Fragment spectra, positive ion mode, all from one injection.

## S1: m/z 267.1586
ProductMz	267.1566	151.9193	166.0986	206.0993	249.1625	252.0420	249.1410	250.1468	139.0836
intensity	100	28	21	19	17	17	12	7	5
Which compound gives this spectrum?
Tentative composition C15H23O4+. This scan alone may not settle the call. Elutes at 1.3 min.

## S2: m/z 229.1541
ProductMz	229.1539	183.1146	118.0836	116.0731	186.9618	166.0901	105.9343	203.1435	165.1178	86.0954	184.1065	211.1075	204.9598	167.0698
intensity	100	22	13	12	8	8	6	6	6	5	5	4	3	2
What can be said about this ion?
The ion is C11H21N2O3+. This scan alone may not settle the call. Elutes at 0.8 min.

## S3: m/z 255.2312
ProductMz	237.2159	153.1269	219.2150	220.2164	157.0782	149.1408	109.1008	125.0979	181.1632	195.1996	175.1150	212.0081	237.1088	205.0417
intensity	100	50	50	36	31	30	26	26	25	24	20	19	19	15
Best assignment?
Ion C16H31O2+, likely [M+H]+ of C16H30O2; structure open. Some main peaks are unassigned, so the spectrum may be mixed. Elutes at 0.9 min.

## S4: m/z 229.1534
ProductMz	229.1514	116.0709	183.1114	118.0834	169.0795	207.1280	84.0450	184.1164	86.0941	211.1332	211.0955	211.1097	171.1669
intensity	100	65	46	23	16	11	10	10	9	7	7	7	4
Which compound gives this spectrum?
Mass differences fit C2H6O to 183.1114. Small ions: 116.0709 C5H10NO2+, 84.0450 C4H6NO+. Often a marker: 84.0450 (glutamate or glutamine fragment); isomers are possible. Elutes at 1.4 min.

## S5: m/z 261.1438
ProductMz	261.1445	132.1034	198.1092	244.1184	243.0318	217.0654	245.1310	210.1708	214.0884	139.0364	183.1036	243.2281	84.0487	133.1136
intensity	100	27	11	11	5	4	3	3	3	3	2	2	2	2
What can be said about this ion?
The ion is C11H21N2O5+. Elutes at 1.4 min.

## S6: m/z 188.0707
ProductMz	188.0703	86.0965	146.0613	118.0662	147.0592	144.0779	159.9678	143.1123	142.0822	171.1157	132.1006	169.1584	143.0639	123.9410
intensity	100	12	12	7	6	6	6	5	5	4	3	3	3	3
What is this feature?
Tentative composition C11H10NO2+. Elutes at 0.8 min.

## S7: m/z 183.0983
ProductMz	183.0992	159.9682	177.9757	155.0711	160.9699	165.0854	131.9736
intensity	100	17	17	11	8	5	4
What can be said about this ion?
Tentative composition C6H11N6O+. This scan alone may not settle the call. Elutes at 1.4 min.

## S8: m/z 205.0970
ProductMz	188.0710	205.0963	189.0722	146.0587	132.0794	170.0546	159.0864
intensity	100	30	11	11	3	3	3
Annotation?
[M+H]+ of C11H12N2O2, probably Tryptophan, NC(Cc1c[nH]c2ccccc12)C(=O)O. Estimated probability 0.83. Elutes at 0.8 min.
Peak formulas, by exact mass: 146.0587 C9H8NO+ (C2H5NO lost); 188.0710 C11H10NO2+ (NH3 lost); 205.0963 C11H13N2O2+ precursor
Candidates for C11H12N2O2 [M+H]+, with the chance of each: Tryptophan, NC(Cc1c[nH]c2ccccc12)C(=O)O 0.83; none of these 0.17

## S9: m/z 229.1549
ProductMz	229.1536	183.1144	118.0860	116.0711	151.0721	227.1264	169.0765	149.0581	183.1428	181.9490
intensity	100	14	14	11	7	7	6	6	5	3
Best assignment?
The ion is C11H21N2O3+. This scan alone may not settle the call. Elutes at 0.8 min.

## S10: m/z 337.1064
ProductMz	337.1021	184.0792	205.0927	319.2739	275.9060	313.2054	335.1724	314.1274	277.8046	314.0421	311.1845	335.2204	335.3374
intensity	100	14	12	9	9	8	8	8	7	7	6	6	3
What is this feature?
Tentative composition C18H18NaO5+. This ion alone may not settle the call. Elutes at 0.9 min.

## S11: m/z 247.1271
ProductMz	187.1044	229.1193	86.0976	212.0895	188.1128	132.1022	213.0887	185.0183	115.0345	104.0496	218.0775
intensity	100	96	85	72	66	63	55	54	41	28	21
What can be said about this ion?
Mass differences fit H2O + NH3 to 212.0895. Small ions: 104.0496 C7H6N+, 86.0976 C5H12N+. Often a marker: 86.0976 (leucine or isoleucine immonium); isomers are possible. Elutes at 0.9 min.

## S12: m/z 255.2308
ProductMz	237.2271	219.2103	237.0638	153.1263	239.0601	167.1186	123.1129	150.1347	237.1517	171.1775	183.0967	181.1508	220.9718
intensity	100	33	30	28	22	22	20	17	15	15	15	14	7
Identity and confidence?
The ion is C16H31O2+. This scan alone may not settle the call. Some main peaks are unassigned, so the spectrum may be mixed. Elutes at 1.3 min.

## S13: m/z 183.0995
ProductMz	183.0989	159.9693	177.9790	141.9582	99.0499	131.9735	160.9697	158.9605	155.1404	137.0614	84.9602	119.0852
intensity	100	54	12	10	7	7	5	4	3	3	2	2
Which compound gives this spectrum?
Likely inorganic or metal-containing ion. Estimated probability 0.80. Elutes at 1.2 min.

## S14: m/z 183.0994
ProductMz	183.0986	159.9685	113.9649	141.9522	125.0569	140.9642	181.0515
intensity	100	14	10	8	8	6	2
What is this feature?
Tentative composition C6H11N6O+. This scan alone may not settle the call. Elutes at 1.4 min.

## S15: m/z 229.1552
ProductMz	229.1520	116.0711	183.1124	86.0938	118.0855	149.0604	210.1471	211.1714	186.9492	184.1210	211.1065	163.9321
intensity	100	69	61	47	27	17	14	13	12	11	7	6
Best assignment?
Mass differences fit C2H6O to 183.1124. Small ions: 118.0855 C5H12NO2+, 116.0711 C5H10NO2+. Elutes at 1.4 min.

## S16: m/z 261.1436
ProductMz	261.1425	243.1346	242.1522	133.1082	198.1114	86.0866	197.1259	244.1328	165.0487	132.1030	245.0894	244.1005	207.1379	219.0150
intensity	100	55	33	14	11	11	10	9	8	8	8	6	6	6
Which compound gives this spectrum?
The ion is C11H21N2O5+. This scan alone may not settle the call. Elutes at 0.8 min.

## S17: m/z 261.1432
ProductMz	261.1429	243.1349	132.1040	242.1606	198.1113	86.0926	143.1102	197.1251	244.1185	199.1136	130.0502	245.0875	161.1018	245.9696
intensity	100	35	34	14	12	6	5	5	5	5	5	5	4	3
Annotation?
[M+H]+ of C11H20N2O5; a weak lead is gamma-Glutamylleucine, CC(C)CC(NC(=O)CCC(N)C(=O)O)C(=O)O or something close to it. Elutes at 0.8 min.

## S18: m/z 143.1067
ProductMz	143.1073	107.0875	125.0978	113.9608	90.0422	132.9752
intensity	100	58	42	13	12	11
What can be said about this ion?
Ion C8H15O2+, likely [M+H]+ of C8H14O2; structure open. Elutes at 1.3 min.

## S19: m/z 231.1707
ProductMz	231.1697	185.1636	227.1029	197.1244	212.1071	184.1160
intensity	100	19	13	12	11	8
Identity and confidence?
The ion is C11H23N2O3+. This scan alone may not settle the call. Elutes at 1.4 min.

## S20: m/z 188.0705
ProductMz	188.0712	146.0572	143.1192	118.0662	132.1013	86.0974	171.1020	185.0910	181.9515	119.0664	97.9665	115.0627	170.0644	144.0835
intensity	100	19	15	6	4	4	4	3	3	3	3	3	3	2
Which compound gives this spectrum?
The ion is C11H10NO2+. Elutes at 0.8 min.

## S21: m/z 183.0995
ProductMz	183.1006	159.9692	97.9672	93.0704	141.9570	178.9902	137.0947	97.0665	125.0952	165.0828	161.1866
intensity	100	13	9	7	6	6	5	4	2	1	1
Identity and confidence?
Tentative composition C10H15O3+. This scan alone may not settle the call. Elutes at 0.8 min.

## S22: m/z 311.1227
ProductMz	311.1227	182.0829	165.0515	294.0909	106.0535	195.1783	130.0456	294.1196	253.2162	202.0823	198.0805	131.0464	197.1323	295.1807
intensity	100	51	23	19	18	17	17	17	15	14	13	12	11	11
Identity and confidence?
[M+H]+ of C14H18N2O6; best candidate, uncertain: Glutamyltyrosine, NC(CCC(=O)NC(Cc1ccc(O)cc1)C(=O)O)C(=O)O. Elutes at 0.9 min.

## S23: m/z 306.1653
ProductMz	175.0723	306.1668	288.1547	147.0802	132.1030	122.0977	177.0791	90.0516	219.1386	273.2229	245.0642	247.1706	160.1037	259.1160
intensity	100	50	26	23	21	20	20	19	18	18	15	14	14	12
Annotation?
Ion C12H24N3O6+, likely [M+H]+ of C12H23N3O6; structure open. This scan alone may not settle the call. Estimated probability 0.93. Elutes at 1.0 min.
Peak formulas, by exact mass: 132.1030 C6H14NO2+; 147.0802 C10H11O+; 175.0723 C6H11N2O4+; 288.1547 C12H22N3O5+ (H2O lost); 306.1668 C12H24N3O6+ precursor
Candidates for C12H23N3O6 [M+H]+, with the chance of each: Ser-Ser-Leu, CC(C)CC(NC(=O)C(CO)NC(=O)C(N)CO)C(=O)O 0.30; Ser-Ser-Ile, CCC(C)C(NC(=O)C(CO)NC(=O)C(N)CO)C(=O)O 0.10; none of these 0.60

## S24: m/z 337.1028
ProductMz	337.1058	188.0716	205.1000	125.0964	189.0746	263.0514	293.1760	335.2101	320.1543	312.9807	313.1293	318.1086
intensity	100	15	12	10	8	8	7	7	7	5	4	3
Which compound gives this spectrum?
Tentative composition C18H18NaO5+. This ion alone may not settle the call. Elutes at 0.9 min.

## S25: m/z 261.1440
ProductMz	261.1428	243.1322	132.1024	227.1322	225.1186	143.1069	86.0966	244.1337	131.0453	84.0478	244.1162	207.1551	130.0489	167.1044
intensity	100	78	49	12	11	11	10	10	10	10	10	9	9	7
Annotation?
Ion C11H21N2O5+, likely [M+H]+ of C11H20N2O5; structure open. Estimated probability 0.88. Elutes at 0.8 min.
Peak formulas, by exact mass: 86.0966 C5H12N+; 130.0489 C5H8NO3+; 131.0453 C4H7N2O3+; 132.1024 C6H14NO2+; 143.1069 C8H15O2+; 243.1322 C11H19N2O4+ (H2O lost); 244.1162 C11H18NO5+ (NH3 lost); 261.1428 C11H21N2O5+ precursor
Candidates for C11H20N2O5 [M+H]+, with the chance of each: gamma-Glutamylleucine, CC(C)CC(NC(=O)CCC(N)C(=O)O)C(=O)O 0.18; 2-[[(4S)-4-amino-4-carboxybutanoyl]amino]hexanoic acid, CCCCC(NC(=O)CCC(N)C(=O)O)C(=O)O 0.07; gamma-Glu-Ile, CCC(C)C(NC(=O)CCC(N)C(=O)O)C(=O)O 0.03; CC(C)CN(CC(=O)O)C(=O)C(N)CCC(=O)O 0.03; none of these 0.69

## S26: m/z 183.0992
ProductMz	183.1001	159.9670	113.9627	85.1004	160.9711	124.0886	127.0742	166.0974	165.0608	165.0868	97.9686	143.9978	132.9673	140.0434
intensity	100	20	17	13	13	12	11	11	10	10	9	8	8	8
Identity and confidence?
Likely inorganic or metal-containing ion. This scan alone may not settle the call. Estimated probability 0.77. Elutes at 0.8 min.

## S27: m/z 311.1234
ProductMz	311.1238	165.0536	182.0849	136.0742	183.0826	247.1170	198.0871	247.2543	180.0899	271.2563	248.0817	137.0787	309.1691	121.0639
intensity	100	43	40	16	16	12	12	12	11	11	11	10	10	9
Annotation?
[M+H]+ of C14H18N2O6; best candidate, uncertain: Glutamyltyrosine, NC(CCC(=O)NC(Cc1ccc(O)cc1)C(=O)O)C(=O)O. Estimated probability 0.50. Elutes at 0.8 min.
Peak formulas, by exact mass: 121.0639 C8H9O+; 136.0742 C8H10NO+; 165.0536 C9H9O3+; 311.1238 C14H19N2O6+ precursor
Candidates for C14H18N2O6 [M+H]+, with the chance of each: Glutamyltyrosine, NC(CCC(=O)NC(Cc1ccc(O)cc1)C(=O)O)C(=O)O 0.50; alpha-Glutamyl-Tyrosine, NC(CCC(=O)O)C(=O)NC(Cc1ccc(O)cc1)C(=O)O 0.14; none of these 0.36

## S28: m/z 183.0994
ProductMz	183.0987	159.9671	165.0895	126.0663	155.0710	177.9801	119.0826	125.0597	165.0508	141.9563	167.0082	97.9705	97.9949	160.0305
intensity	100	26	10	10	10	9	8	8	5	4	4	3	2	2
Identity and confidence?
Tentative composition C8H16NaO3+. Elutes at 1.4 min.

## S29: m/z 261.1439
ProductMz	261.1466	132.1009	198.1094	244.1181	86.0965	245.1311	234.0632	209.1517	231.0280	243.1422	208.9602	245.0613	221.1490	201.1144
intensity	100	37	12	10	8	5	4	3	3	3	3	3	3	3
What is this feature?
Mass differences fit NH3 to 244.1181, C5H7NO3 to 132.1009. Small ions: 86.0965 C5H12N+. Often a marker: 86.0965 (leucine or isoleucine immonium); isomers are possible. Elutes at 1.4 min.

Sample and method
Organism or sample type: Homo sapiens
Acquired on: maXis
Preparation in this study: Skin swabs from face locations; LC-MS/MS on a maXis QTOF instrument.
Material: facial skin swab
Time: day 1, 24 hours after first use
Treatment: Colgate facial cleanser
Dataset: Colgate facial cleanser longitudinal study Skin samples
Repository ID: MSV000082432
